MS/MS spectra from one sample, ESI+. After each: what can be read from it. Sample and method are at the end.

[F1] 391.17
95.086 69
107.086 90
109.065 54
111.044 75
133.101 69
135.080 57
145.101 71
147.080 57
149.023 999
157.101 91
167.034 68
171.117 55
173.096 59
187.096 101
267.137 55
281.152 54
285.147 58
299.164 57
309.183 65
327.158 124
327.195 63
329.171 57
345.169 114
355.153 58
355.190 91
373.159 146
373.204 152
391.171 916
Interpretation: Likely calcium adduct ion: CaC16H33NO5S+. Retention 6.8 min.

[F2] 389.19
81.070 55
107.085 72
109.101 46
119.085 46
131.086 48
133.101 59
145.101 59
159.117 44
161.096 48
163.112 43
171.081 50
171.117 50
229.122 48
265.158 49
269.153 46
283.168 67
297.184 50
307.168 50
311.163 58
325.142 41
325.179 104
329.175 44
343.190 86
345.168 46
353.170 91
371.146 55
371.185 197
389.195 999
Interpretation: By mass alone: 171.117 C13H15+, 163.112 C11H15O+, 159.117 C12H15+, 145.101 C11H13+, 133.101 C10H13+, 131.086 C10H11+, 119.085 C9H11+, 109.101 C8H13+, 107.085 C8H11+, 81.070 C6H9+. Retention 6.8 min.

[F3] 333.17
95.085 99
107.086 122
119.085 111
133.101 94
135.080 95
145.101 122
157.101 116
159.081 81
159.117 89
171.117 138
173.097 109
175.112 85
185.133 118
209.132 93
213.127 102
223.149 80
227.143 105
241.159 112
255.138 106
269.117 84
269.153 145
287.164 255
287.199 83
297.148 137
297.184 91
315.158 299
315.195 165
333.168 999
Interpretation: By mass alone: 171.117 C13H15+, 159.117 C12H15+, 157.101 C12H13+, 145.101 C11H13+, 133.101 C10H13+, 119.085 C9H11+, 107.086 C8H11+, 95.085 C7H11+. Retention 6.8 min.

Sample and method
Source given for the study: environmental samples
Mass spectrometer: Q Exactive
Preparation in this study: Seawater dissolved organic matter extracted by solid phase extraction on PPL cartridges; analysed by LC-MS/MS on a Q Exactive.
Study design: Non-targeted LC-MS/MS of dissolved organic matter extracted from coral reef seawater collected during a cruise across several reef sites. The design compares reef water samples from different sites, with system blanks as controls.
Sample metadata: extract: PPL solid phase extraction; material: coral reef seawater dissolved organic matter; setting: coral reef
Dataset: Coral Reef DOM - HRAMP
Accession: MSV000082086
